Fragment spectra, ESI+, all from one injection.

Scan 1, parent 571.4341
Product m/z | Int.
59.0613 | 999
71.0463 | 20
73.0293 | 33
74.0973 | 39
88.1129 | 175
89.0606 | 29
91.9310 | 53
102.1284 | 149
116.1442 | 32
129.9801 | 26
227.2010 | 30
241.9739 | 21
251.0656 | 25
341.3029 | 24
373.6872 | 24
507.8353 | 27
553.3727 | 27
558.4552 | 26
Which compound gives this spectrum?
Low-mass fragments fit 102.1284 C6H16N+, 88.1129 C5H14N+, 59.0613 C2H7N2+. No confident formula. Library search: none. Eluted at 5.9 min.

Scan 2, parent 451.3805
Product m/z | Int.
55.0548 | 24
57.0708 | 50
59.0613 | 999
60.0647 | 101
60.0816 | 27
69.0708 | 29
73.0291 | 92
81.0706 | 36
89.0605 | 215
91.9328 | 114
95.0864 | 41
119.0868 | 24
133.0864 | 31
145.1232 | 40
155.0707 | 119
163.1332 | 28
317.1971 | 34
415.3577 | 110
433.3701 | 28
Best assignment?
Tentative composition C24H52NO6+. What was isolated is the M+1 isotope of that ion. Eluted at 6.0 min.

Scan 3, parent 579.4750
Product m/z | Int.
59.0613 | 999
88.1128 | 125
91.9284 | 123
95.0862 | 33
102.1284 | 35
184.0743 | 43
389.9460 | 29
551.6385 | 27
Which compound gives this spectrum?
Low-mass fragments fit 88.1128 C5H14N+, 59.0613 C2H7N2+. Candidate ion formulas, none certain: C34H63N2O5+ 0.14. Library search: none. Eluted at 6.0 min.

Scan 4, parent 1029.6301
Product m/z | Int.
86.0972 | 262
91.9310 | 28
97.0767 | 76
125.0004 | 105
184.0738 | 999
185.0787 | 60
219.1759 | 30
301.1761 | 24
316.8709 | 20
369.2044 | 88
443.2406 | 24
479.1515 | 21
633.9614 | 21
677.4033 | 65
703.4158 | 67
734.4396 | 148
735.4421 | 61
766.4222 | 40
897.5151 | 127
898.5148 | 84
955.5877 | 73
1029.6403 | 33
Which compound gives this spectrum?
Low-mass fragments fit 97.0767 C5H9N2+, 86.0972 C5H12N+. No confident formula. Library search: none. Eluted at 6.4 min.

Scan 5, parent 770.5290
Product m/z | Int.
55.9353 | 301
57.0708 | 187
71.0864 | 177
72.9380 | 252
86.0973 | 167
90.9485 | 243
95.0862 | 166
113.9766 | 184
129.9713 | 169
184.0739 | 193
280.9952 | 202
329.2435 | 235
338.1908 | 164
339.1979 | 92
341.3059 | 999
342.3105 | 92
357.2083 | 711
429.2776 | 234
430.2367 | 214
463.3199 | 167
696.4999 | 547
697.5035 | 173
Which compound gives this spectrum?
Low-mass fragments fit 95.0862 C7H11+, 86.0973 C5H12N+, 71.0864 C5H11+, 57.0708 C4H9+. No confident formula. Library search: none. Eluted at 6.7 min.

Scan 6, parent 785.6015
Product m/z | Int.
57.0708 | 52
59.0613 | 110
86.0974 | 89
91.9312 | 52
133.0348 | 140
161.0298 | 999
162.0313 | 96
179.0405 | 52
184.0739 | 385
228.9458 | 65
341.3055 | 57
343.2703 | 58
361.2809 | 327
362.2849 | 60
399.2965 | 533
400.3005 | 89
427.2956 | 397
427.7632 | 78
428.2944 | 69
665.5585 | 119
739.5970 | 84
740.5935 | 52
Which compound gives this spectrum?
Low-mass fragments fit 86.0974 C5H12N+, 59.0613 C2H7N2+, 57.0708 C4H9+. No confident formula. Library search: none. Eluted at 6.7 min.

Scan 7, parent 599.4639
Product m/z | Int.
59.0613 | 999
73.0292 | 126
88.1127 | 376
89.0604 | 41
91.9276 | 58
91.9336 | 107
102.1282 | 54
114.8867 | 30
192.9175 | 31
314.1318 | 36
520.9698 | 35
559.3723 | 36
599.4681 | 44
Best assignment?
Low-mass fragments fit 102.1282 C6H16N+, 88.1127 C5H14N+, 73.0292 C3H5O2+, 59.0613 C2H7N2+. Candidate ion formulas, none certain: C33H63N2O7+ 0.19. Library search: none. Eluted at 7.2 min.

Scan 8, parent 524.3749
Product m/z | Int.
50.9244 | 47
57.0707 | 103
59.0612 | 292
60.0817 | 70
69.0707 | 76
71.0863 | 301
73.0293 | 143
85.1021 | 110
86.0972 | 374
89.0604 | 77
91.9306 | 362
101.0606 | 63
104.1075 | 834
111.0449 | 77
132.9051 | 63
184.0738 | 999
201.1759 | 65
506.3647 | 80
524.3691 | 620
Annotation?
Candidate ion formulas, none certain: C33H50NO4+ 0.80. Top candidate: [M+H]+ of C33H49NO4. Under C33H50NO4+: peaks explained: 506.3647 C33H48NO3+, 111.0449 C6H7O2+, 104.1075 C5H14NO+, 101.0606 C5H9O2+, 86.0972 C5H12N+, 85.1021 C6H13+, 73.0293 C3H5O2+, 71.0863 C5H11+, 69.0707 C5H9+, 60.0817 C3H10N+, 57.0707 C4H9+. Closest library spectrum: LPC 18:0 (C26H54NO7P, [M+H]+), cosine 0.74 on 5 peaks; too weak to name it. Eluted at 7.4 min.

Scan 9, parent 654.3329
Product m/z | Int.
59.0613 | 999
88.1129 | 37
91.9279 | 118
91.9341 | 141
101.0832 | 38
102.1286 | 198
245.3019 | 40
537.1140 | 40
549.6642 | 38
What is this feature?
Low-mass fragments fit 102.1286 C6H16N+, 59.0613 C2H7N2+. No confident formula. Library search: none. Eluted at 7.5 min.

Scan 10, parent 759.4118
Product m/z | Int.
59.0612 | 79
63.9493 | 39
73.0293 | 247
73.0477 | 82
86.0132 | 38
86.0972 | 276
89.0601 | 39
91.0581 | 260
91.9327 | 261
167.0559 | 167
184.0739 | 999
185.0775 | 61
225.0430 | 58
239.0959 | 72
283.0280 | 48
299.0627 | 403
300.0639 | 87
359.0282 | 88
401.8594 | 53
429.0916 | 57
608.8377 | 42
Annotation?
Low-mass fragments fit 86.0972 C5H12N+, 73.0293 C3H5O2+, 59.0612 C2H7N2+. No confident formula. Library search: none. Eluted at 7.8 min.

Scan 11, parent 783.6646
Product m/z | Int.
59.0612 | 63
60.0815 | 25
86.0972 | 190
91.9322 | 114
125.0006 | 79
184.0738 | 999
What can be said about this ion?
Low-mass fragments fit 86.0972 C5H12N+, 59.0612 C2H7N2+. No confident formula. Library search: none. Eluted at 7.8 min.

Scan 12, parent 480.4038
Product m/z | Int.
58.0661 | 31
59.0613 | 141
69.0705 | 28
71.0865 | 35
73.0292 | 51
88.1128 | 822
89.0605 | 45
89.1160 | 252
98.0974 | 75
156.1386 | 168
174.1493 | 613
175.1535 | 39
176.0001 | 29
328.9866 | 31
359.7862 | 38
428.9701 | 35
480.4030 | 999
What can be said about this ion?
C27H55NNaO4+; most likely C27H55NO4 as [M+Na]+. No structure assigned. Another ion of the same compound would help confirm this. Confidence 0.88. Eluted at 8.0 min.
Fragment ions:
  m/z 480.4030 C27H55NNaO4+ (precursor)
  m/z 174.1493 C9H20NO2+
  m/z 156.1386 C9H18NO+
  m/z 98.0974 C6H12N+
  m/z 88.1128 C5H14N+
  m/z 73.0292 C3H5O2+
  m/z 71.0865 C5H11+

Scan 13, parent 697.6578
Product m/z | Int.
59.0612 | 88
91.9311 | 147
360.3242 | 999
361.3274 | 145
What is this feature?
Tentative composition C44H86N2NaO2+. Confidence 0.64. Eluted at 8.2 min.
Fragment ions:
  m/z 360.3242 C22H43NNaO+
  m/z 59.0612 C2H7N2+

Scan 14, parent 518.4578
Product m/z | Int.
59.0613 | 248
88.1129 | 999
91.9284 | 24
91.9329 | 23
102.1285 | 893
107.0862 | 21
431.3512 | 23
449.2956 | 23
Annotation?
Low-mass fragments fit 102.1285 C6H16N+, 88.1129 C5H14N+, 59.0613 C2H7N2+. No confident formula. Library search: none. Eluted at 9.0 min.

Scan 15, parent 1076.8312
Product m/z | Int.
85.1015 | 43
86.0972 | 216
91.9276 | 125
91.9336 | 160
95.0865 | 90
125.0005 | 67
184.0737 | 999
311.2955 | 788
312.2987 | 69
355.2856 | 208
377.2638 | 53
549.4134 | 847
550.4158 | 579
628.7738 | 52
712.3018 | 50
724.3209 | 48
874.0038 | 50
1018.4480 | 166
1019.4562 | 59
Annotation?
Low-mass fragments fit 95.0865 C7H11+, 86.0972 C5H12N+. No confident formula. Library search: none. Eluted at 12.4 min.

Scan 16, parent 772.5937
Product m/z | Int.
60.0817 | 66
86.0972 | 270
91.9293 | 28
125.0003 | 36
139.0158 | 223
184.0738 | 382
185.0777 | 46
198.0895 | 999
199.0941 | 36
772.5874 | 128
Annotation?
Low-mass fragments fit 86.0972 C5H12N+, 60.0817 C3H10N+. No confident formula. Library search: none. Eluted at 12.5 min.

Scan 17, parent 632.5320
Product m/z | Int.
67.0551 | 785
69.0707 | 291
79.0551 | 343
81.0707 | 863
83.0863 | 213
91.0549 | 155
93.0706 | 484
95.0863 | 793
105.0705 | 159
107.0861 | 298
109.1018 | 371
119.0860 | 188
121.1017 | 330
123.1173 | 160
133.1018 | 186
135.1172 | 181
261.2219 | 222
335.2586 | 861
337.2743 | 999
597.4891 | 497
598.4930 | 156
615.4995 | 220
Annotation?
Low-mass fragments fit 135.1172 C10H15+, 133.1018 C10H13+, 123.1173 C9H15+, 121.1017 C9H13+, 119.0860 C9H11+, 109.1018 C8H13+, 107.0861 C8H11+, 105.0705 C8H9+, 95.0863 C7H11+, 93.0706 C7H9+, 91.0549 C7H7+, 83.0863 C6H11+, 81.0707 C6H9+, 79.0551 C6H7+, 69.0707 C5H9+, 67.0551 C5H7+. No confident formula. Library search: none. Eluted at 12.7 min.

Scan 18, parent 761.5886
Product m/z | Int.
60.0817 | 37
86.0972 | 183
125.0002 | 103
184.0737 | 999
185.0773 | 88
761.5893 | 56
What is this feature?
Likely the lipid PC 34:1 (C42H82NO8P, [M+H]+). What was isolated is the M+1 isotope of that ion. Confidence 0.87. Eluted at 12.8 min.

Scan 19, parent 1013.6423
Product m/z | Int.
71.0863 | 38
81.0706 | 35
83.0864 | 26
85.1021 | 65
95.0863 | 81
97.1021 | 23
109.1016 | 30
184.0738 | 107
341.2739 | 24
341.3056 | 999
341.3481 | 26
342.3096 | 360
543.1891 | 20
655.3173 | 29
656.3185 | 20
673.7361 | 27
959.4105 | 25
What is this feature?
Low-mass fragments fit 95.0863 C7H11+, 85.1021 C6H13+. No confident formula. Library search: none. Eluted at 13.1 min.

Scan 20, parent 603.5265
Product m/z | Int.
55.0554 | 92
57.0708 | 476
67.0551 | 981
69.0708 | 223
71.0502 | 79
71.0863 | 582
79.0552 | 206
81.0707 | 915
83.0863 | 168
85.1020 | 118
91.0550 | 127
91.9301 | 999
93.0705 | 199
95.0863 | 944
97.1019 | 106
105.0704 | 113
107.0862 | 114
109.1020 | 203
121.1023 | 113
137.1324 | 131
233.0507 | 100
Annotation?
Low-mass fragments fit 121.1023 C9H13+, 109.1020 C8H13+, 107.0862 C8H11+, 105.0704 C8H9+, 97.1019 C7H13+, 95.0863 C7H11+, 93.0705 C7H9+, 91.0550 C7H7+, 85.1020 C6H13+, 83.0863 C6H11+, 81.0707 C6H9+, 79.0552 C6H7+, 71.0863 C5H11+, 71.0502 C4H7O+, 69.0708 C5H9+, 67.0551 C5H7+, 57.0708 C4H9+, 55.0554 C4H7+. No confident formula. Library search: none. Eluted at 13.2 min.

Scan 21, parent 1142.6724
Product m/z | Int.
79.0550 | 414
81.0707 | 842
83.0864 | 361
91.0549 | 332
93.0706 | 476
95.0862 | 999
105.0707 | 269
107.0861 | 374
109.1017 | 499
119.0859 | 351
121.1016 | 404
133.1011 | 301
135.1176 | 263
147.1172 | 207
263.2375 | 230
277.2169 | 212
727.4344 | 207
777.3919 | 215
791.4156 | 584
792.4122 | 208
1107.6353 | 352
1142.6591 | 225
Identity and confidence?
Precursor loses H2O + NH3 to 1107.6353. Low-mass fragments fit 147.1172 C11H15+, 135.1176 C10H15+, 121.1016 C9H13+, 119.0859 C9H11+, 109.1017 C8H13+, 107.0861 C8H11+, 105.0707 C8H9+, 95.0862 C7H11+, 93.0706 C7H9+, 91.0549 C7H7+, 83.0864 C6H11+, 81.0707 C6H9+, 79.0550 C6H7+. No confident formula. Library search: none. Eluted at 13.4 min.

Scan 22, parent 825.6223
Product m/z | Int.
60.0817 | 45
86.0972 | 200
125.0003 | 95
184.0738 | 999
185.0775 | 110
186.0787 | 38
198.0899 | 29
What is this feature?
Tentative composition C47H87NO8P+. Eluted at 13.4 min.

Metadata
Sample origin: Homo sapiens
Acquired on: Q-Exactive
Preparation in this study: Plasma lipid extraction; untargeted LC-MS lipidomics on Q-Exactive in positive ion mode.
Clinical group: early-stage lung cancer
Method: positive mode LC-MS, Q-Exactive
Material: plasma
Dataset: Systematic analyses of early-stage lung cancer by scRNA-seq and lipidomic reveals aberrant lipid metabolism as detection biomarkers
